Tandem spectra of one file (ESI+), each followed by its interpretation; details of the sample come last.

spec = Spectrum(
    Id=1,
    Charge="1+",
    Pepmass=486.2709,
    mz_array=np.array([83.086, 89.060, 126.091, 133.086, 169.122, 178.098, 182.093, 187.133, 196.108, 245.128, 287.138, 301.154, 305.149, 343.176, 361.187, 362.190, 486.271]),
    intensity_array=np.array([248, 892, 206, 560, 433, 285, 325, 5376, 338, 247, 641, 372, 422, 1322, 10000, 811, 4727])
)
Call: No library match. No formula scored well. Low-mass fragments fit 89.060 C4H9O2+. RT = 3.7 min

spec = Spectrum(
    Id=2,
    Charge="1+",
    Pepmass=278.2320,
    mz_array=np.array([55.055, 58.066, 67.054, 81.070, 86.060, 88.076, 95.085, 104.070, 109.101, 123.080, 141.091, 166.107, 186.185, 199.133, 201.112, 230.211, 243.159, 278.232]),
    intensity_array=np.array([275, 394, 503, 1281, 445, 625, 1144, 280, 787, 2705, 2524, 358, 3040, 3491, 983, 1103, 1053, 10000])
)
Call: C14H32NO4+; most likely C14H31NO4 as [M+H]+. No structure assigned. Class: Organonitrogen compounds. A better scan would help confirm this. RT = 3.7 min.
Peaks:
- 278.232 C14H32NO4+ (precursor)
- 230.211 C13H28NO2+ (CH4O2 lost)
- 186.185 C11H24NO+ (C3H8O3 lost)
- 166.107 C6H16NO4+
- 141.091 C8H13O2+
- 123.080 C8H11O+
- 109.101 C8H13+
- 104.070 C4H10NO2+
- 95.085 C7H11+
- 88.076 C4H10NO+
- 86.060 C4H8NO+
- 81.070 C6H9+
- 67.054 C5H7+
- 58.066 C3H8N+
- 55.055 C4H7+
Structure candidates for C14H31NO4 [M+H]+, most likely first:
- 15% CCCCCCCC[N+]([O-])(CCO)CCOCCO (in silico)
- 3% 3-[2,3-dihydroxypropyl(octyl)amino]propane-1,2-diol, CCCCCCCCN(CC(O)CO)CC(O)CO
- 82% something else

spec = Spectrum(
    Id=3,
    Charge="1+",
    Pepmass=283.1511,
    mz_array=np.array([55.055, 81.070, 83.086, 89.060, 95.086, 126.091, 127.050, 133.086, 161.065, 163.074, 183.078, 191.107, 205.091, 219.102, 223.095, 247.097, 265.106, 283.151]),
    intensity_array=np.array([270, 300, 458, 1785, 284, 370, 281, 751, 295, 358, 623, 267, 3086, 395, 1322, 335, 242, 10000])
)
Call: Ion formula probably C13H24NaO5+. RT = 3.8 min.
Peaks:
- 283.151 C13H24NaO5+ (precursor)
- 223.095 C10H16NaO4+ (C3H8O lost)
- 191.107 C12H15O2+ (CH9NaO3 lost)
- 163.074 C10H11O2+
- 95.086 C7H11+
- 89.060 C4H9O2+
- 83.086 C6H11+
- 81.070 C6H9+
- 55.055 C4H7+

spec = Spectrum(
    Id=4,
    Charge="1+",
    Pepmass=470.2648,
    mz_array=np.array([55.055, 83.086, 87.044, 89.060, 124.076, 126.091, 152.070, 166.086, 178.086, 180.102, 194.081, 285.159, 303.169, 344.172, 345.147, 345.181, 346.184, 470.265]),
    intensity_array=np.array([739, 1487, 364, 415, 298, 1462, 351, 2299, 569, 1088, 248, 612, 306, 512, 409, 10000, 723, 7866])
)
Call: Ion formula probably C26H36N3O5+. May be an in-source fragment. RT = 3.8 min.
Peaks:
- 470.265 C26H36N3O5+ (precursor)
- 345.181 C19H25N2O4+
- 345.147 C23H21O3+
- 285.159 C17H21N2O2+
- 180.102 C10H14NO2+
- 178.086 C10H12NO2+
- 166.086 C9H12NO2+
- 126.091 C7H12NO+
- 83.086 C6H11+
- 55.055 C4H7+

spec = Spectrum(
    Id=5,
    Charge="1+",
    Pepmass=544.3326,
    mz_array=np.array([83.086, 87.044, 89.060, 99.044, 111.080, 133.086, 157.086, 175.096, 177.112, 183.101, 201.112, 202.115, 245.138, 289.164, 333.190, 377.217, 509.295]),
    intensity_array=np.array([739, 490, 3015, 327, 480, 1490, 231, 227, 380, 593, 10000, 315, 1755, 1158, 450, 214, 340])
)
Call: Tentatively O=C(CCCCCCC(=O)OCCOCCOCCOCCO)OCCOCCOCCOCCO (C24H46O12, [M+NH4]+). RT = 3.8 min.
Peaks:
- 289.164 C14H25O6+
- 245.138 C12H21O5+
- 201.112 C10H17O4+
- 183.101 C10H15O3+
- 111.080 C7H11O+
- 89.060 C4H9O2+
- 87.044 C4H7O2+
- 83.086 C6H11+
Structure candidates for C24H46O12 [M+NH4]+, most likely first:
- 62% O=C(CCCCCCC(=O)OCCOCCOCCOCCO)OCCOCCOCCOCCO
- 38% something else

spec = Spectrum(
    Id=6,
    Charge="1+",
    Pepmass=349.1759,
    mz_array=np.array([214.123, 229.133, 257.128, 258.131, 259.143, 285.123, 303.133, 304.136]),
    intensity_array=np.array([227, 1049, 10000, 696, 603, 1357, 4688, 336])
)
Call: C18H25N2O5+; most likely C18H24N2O5 as [M+H]+. No structure assigned. RT = 3.8 min.
Peaks:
- 303.133 C16H19N2O4+ (C2H6O lost)
- 285.123 C16H17N2O3+ (C2H8O2 lost)
- 259.143 C15H19N2O2+ (C3H6O3 lost)
- 257.128 C15H17N2O2+ (C3H8O3 lost)
- 229.133 C14H17N2O+

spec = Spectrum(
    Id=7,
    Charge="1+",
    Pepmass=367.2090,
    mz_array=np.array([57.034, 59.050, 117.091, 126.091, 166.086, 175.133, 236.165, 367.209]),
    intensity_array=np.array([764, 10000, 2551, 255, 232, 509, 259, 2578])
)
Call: C18H32NaO6+; most likely C18H32O6 as [M+Na]+. No structure assigned. RT = 3.8 min.
Peaks:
- 367.209 C18H32NaO6+ (precursor)
- 175.133 C9H19O3+
- 117.091 C6H13O2+
- 59.050 C3H7O+
- 57.034 C3H5O+

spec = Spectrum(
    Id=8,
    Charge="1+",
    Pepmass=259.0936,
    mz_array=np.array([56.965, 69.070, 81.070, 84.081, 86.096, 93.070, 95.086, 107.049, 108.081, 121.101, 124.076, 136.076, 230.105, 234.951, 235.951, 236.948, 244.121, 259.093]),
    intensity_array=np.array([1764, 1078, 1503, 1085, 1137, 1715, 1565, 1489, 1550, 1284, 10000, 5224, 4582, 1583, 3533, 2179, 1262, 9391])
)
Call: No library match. No formula scored well. Low-mass fragments fit 121.101 C9H13+, 108.081 C7H10N+, 95.086 C7H11+, 93.070 C7H9+, 86.096 C5H12N+, 84.081 C5H10N+, 81.070 C6H9+, 69.070 C5H9+. RT = 3.8 min

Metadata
Organism: Homo sapiens
Mass spectrometer: Q Exactive
Study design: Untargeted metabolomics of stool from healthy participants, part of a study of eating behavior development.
Method: C18 RP-UHPLC, Q Exactive, positive mode
Clinical group: healthy
Material: stool
Extract: ethanol-water (9:1)
Study: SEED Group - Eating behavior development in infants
